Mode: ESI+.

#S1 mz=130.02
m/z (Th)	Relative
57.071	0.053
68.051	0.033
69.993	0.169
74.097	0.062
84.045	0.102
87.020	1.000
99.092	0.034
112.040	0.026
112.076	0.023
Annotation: Small ions: 84.045 C4H6NO+. Retention time: 223 s.

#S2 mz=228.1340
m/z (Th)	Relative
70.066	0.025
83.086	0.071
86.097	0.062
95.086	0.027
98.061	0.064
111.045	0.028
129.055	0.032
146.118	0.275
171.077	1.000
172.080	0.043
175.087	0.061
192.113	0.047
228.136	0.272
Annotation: Small ions: 171.077 C7H11N2O3+, 146.118 C7H16NO2+, 98.061 C5H8NO+, 86.097 C5H12N+, 83.086 C6H11+. Retention time: 227 s.

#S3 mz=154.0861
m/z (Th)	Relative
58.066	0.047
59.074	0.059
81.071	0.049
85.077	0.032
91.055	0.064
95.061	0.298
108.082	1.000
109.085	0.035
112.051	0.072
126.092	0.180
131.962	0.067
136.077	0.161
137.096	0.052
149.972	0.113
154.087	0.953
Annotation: Small ions: 136.077 C8H10NO+, 126.092 C7H12NO+, 108.082 C7H10N+, 95.061 C5H7N2+, 91.055 C7H7+. Often a marker: 136.077 (tyrosine immonium); isomers are possible. Retention time: 230 s.

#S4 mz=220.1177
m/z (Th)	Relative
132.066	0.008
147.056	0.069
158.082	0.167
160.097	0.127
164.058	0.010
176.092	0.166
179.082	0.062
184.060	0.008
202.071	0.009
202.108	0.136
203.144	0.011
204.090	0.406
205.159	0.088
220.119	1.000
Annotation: Small ions: 160.097 C7H14NO3+, 158.082 C7H12NO3+. Retention time: 251 s.

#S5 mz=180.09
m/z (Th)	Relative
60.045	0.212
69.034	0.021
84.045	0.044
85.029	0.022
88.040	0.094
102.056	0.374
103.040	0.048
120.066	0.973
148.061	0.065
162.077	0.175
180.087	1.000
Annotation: Small ions: 60.045 C2H6NO+. Retention time: 264 s.

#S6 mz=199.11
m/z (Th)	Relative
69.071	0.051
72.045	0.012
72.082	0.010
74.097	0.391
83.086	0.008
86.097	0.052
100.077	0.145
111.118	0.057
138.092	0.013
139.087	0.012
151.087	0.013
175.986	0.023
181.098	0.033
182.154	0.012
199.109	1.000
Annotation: Small ions: 111.118 C8H15+, 100.077 C5H10NO+, 86.097 C5H12N+, 74.097 C4H12N+, 69.071 C5H9+. Retention time: 267 s.

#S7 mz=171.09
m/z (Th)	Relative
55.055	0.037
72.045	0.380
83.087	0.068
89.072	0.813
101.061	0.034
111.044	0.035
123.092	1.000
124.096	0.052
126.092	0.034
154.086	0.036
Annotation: Small ions: 123.092 C7H11N2+, 89.072 C3H9N2O+, 72.045 C3H6NO+. Retention time: 278 s.

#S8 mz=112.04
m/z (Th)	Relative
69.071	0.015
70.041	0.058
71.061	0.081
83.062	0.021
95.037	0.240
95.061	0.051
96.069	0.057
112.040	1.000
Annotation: Unassigned. Retention time: 282 s.

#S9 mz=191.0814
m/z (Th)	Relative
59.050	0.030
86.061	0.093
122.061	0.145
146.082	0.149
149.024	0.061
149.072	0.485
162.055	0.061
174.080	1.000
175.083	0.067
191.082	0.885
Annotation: Small ions: 146.082 C6H12NO3+, 122.061 C7H8NO+, 86.061 C4H8NO+. Retention time: 313 s.

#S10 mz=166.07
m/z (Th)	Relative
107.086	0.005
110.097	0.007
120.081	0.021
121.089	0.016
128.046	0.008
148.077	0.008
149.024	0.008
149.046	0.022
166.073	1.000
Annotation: Small ions: 120.081 C8H10N+, 107.086 C8H11+. Often a marker: 120.081 (phenylalanine immonium); isomers are possible. Retention time: 321 s.

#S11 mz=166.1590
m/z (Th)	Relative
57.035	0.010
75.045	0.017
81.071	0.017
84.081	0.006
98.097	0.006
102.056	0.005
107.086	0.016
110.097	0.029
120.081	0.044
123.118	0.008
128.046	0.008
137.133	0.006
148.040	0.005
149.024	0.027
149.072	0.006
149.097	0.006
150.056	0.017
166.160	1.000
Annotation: Small ions: 137.133 C10H17+, 123.118 C9H15+, 110.097 C7H12N+, 107.086 C8H11+, 98.097 C6H12N+, 84.081 C5H10N+, 81.071 C6H9+. Retention time: 332 s.

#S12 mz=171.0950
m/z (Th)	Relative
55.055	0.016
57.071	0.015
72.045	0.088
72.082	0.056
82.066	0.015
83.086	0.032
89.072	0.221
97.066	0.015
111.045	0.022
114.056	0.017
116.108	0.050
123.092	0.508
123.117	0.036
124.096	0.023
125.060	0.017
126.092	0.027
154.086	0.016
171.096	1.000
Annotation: Small ions: 123.117 C9H15+, 123.092 C7H11N2+, 83.086 C6H11+, 72.082 C4H10N+. Retention time: 345 s.

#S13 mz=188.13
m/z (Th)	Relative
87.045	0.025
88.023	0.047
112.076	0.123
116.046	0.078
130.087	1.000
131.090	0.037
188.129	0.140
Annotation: Small ions: 130.087 C6H12NO2+, 112.076 C6H10NO+. Retention time: 360 s.

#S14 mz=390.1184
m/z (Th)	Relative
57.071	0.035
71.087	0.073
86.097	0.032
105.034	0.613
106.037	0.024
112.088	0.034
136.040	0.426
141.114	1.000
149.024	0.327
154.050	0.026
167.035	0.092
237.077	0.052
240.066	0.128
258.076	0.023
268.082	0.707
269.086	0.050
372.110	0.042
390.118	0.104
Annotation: Small ions: 141.114 C6H13N4+, 71.087 C5H11+. Retention time: 361 s.

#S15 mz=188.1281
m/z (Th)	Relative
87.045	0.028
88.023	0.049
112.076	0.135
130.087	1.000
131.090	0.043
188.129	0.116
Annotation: Small ions: 130.087 C6H12NO2+, 112.076 C6H10NO+. Retention time: 371 s.

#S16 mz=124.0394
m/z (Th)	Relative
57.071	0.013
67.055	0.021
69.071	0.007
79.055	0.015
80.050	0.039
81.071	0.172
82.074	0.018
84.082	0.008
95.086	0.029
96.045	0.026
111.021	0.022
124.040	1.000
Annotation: Small ions: 96.045 C5H6NO+, 80.050 C5H6N+. Retention time: 376 s.

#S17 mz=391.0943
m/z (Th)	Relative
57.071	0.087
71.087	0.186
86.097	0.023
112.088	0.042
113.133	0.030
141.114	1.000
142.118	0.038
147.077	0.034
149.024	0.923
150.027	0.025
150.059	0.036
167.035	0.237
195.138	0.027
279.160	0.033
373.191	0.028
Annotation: Small ions: 141.114 C6H13N4+, 71.087 C5H11+. Retention time: 383 s.

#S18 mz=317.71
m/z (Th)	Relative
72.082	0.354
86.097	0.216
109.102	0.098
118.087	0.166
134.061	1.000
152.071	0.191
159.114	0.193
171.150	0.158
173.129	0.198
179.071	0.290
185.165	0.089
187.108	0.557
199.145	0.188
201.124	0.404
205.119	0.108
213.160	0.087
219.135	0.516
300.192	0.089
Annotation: Small ions: 109.102 C8H13+, 86.097 C5H12N+, 72.082 C4H10N+. Often a marker: 86.097 (leucine or isoleucine immonium); isomers are possible. Retention time: 396 s.

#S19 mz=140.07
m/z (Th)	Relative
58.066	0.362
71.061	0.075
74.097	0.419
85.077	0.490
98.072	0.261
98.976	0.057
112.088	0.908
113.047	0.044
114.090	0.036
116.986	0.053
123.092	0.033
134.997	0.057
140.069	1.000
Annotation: Small ions: 71.061 C3H7N2+. Retention time: 397 s.

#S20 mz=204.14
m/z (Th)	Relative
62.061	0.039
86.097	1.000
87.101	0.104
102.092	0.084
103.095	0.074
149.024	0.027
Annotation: Small ions: 86.097 C5H12N+. Often a marker: 86.097 (leucine or isoleucine immonium); isomers are possible. Retention time: 398 s.

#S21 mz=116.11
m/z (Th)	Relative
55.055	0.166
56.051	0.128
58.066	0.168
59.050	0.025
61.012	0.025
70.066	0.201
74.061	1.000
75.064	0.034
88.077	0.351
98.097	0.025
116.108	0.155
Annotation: Small ions: 74.061 C3H8NO+, 70.066 C4H8N+. Often a marker: 70.066 (proline immonium); isomers are possible. Retention time: 402 s.

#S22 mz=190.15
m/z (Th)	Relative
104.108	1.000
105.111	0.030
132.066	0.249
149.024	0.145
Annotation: Unknown. Retention time: 412 s.

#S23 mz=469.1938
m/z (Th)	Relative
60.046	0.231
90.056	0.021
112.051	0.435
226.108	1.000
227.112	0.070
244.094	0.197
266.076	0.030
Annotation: Small ions: 60.046 C2H6NO+. Retention time: 460 s.

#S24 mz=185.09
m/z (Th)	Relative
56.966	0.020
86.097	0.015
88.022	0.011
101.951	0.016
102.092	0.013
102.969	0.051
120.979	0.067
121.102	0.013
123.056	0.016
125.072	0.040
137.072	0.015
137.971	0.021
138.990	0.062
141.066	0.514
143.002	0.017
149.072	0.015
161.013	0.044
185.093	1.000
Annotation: Small ions: 141.066 C6H9N2O2+. Retention time: 477 s.

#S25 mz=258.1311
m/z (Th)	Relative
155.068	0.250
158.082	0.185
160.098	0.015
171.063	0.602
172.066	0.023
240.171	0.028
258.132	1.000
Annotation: No annotation. Retention time: 491 s.

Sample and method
Organism or sample type: Avena barbata
MS platform: Q Exactive
Preparation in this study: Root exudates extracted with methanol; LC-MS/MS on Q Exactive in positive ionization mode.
Extract: methanol
Setting: hydroponic culture
Time: 6 weeks
Method: positive mode, MS/MS, Q Exactive
Material: root exudate
Title: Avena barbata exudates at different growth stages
